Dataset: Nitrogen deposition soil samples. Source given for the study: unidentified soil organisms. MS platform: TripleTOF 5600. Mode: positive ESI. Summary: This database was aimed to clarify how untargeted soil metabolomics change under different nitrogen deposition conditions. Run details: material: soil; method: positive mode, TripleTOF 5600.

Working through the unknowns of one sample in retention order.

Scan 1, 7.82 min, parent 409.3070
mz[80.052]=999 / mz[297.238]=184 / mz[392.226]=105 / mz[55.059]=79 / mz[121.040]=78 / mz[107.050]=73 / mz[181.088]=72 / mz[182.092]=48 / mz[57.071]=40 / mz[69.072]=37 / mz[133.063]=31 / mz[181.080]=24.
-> Tentative composition C28H41O2+. This scan alone may not settle the call. Much of the strong signal is not assigned to this ion.

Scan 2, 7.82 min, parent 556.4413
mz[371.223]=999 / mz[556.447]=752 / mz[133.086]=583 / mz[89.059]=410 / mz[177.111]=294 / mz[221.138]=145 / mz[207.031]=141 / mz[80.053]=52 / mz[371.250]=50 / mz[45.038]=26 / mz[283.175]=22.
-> Ion formula C28H62NO9+; adduct and structure open.

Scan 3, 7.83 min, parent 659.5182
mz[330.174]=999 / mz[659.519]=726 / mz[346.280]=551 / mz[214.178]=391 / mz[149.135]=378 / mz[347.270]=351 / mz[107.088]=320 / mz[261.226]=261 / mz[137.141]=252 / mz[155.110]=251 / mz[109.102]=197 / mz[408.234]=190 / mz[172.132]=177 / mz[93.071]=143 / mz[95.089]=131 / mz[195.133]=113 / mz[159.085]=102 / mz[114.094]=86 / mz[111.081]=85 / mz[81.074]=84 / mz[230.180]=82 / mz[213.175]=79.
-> Fragments with one fitting formula: 111.081 C7H11O+, 109.102 C8H13+, 93.071 C7H9+.

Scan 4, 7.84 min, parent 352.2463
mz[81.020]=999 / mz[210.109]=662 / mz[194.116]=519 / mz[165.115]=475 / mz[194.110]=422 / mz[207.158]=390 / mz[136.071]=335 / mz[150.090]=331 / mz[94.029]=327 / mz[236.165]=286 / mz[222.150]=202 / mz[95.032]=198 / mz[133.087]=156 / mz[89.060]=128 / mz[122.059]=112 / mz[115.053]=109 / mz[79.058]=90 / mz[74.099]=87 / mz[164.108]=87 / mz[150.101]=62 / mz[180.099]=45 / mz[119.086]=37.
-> Fragments with one fitting formula: 89.060 C4H9O2+.

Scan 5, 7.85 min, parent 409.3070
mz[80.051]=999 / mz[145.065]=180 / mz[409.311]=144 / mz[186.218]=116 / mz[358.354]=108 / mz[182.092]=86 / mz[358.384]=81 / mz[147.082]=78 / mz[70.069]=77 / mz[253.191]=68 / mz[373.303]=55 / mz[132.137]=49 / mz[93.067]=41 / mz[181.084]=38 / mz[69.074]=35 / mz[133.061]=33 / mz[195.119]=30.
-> Tentative composition C28H41O2+. This scan alone may not settle the call. Much of the strong signal is not assigned to this ion.

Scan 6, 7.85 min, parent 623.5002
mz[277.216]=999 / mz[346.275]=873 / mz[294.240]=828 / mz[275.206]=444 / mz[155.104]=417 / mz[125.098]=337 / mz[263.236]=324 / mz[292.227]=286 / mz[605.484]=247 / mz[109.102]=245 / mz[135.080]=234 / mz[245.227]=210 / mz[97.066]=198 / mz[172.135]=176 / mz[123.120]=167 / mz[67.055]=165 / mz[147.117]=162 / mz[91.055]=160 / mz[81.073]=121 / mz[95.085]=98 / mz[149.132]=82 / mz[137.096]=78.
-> Tentative composition C36H67N2O6+. (p = 0.63).
Fragment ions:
- 67.055 = C5H7+
- 91.055 = C7H7+
- 95.085 = C7H11+
- 97.066 = C6H9O+
- 109.102 = C8H13+
- 135.080 = C9H11O+
- 137.096 = C9H13O+
- 147.117 = C11H15+
- 149.132 = C11H17+
- 172.135 = C9H18NO2+
- 245.227 = C18H29+
- 263.236 = C18H31O+
- 277.216 = C18H29O2+
- 292.227 = C18H30NO2+
- 346.275 = C22H36NO2+

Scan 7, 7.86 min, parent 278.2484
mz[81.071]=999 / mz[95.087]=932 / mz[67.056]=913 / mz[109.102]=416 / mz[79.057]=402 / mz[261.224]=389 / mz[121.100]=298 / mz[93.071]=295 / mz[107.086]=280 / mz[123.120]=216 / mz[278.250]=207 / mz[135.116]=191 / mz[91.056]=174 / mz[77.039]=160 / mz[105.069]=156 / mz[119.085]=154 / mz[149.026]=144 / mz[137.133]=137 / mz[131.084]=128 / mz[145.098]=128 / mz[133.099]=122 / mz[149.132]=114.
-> Ion formula C18H32NO+; adduct and structure open. This scan alone may not settle the call.

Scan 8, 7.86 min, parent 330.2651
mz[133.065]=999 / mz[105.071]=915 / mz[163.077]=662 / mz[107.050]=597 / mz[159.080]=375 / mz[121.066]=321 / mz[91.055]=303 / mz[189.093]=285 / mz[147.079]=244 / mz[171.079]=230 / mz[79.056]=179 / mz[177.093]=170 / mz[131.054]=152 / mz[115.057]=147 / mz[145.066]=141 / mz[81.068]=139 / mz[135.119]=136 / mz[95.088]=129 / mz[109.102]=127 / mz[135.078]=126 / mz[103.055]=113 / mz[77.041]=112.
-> Tentative composition C18H36NO4+. (p = 0.77).
Fragment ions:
- 79.056 = C6H7+
- 91.055 = C7H7+
- 103.055 = C8H7+
- 105.071 = C8H9+
- 107.050 = C7H7O+
- 109.102 = C8H13+
- 121.066 = C8H9O+
- 133.065 = C9H9O+
- 145.066 = C10H9O+
- 159.080 = C11H11O+
- 163.077 = C10H11O2+

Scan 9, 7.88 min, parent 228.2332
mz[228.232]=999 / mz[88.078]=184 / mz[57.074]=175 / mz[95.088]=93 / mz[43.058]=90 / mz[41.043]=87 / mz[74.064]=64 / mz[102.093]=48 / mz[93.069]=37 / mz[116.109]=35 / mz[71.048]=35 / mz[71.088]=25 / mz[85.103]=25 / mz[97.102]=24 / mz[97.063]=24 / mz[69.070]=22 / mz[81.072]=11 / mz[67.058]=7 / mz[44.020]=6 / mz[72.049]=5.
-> Ion formula C14H30NO+; adduct and structure open. This scan alone may not settle the call.

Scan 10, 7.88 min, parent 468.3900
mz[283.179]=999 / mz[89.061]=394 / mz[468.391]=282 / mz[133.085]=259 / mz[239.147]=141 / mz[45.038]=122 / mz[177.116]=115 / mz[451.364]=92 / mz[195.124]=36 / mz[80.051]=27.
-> Ion C24H54NO7+, likely [M+NH4]+ of C24H50O7; structure open.

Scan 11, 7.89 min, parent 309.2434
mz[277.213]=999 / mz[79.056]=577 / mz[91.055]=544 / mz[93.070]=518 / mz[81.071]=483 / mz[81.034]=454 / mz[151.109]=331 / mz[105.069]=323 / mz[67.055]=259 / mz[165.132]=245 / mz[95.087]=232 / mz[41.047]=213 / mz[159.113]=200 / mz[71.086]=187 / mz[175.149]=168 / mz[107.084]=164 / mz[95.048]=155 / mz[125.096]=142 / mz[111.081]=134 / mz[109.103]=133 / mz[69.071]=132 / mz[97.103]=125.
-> Ion formula C19H33O3+; adduct and structure open. (p = 1.00).
Fragment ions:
- 67.055 = C5H7+
- 69.071 = C5H9+
- 71.086 = C5H11+
- 79.056 = C6H7+
- 81.034 = C5H5O+
- 81.071 = C6H9+
- 91.055 = C7H7+
- 93.070 = C7H9+
- 95.048 = C6H7O+
- 109.103 = C8H13+
- 111.081 = C7H11O+
- 125.096 = C8H13O+
- 175.149 = C13H19+

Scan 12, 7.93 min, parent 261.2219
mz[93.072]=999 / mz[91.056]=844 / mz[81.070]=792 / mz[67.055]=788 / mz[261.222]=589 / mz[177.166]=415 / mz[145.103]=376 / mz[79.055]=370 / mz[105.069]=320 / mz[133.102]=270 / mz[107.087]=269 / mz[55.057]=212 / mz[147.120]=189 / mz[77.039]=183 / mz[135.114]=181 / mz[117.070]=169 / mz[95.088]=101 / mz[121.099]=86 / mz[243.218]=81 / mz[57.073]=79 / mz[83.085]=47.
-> Ion formula C18H29O+; adduct and structure open. This scan alone may not settle the call. (p = 0.92).
Fragment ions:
- 67.055 = C5H7+
- 77.039 = C6H5+
- 79.055 = C6H7+
- 81.070 = C6H9+
- 83.085 = C6H11+
- 107.087 = C8H11+
- 117.070 = C9H9+
- 133.102 = C10H13+
- 177.166 = C13H21+ (C5H8O lost)
- 261.222 = C18H29O+ (precursor)

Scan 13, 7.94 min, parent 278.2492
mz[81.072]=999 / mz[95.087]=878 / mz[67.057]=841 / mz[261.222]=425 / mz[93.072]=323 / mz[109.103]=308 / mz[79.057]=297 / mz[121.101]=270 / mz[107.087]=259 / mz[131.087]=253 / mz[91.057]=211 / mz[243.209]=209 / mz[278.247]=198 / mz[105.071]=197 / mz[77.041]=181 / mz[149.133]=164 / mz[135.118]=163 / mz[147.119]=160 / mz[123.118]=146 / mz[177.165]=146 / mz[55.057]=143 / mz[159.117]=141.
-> Ion formula C18H32NO+; adduct and structure open. Class: Fatty Acyls. (p = 0.98).
Fragment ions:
- 95.087 = C7H11+
- 105.071 = C8H9+
- 107.087 = C8H11+
- 109.103 = C8H13+
- 121.101 = C9H13+
- 123.118 = C9H15+
- 131.087 = C10H11+
- 135.118 = C10H15+
- 149.133 = C11H17+
- 177.165 = C13H21+
- 261.222 = C18H29O+ (NH3 lost)
- 278.247 = C18H32NO+ (precursor)

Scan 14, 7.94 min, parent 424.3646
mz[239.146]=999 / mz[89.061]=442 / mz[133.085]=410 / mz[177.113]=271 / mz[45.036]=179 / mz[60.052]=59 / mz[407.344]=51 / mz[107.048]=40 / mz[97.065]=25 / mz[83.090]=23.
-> Ion formula C22H50NO6+; adduct and structure open. This scan alone may not settle the call. Much of the strong signal is not assigned to this ion.

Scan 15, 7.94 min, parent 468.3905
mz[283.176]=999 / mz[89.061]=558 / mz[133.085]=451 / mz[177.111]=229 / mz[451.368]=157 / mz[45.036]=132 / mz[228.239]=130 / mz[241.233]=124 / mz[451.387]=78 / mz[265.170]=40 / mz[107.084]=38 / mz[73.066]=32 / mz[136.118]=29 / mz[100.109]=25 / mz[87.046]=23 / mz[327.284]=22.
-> Ion C24H54NO7+, likely [M+NH4]+ of C24H50O7; structure open. Class: Organooxygen compounds. This scan alone may not settle the call. (p = 0.91).
Fragment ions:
- 283.176 = C12H27O7+
Possible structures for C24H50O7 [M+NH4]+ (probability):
- Hexaethylene glycol monododecyl ether, CCCCCCCCCCCCOCCOCCOCCOCCOCCOCCO: 41%
- CCCCCCCCCCC(C)OCCOCCOCCOCCOCCOCCO (in silico): 4%
- CCCCCCCC(CCCC)OCCOCCOCCOCCOCCOCCO: 3%
- not listed: 52%
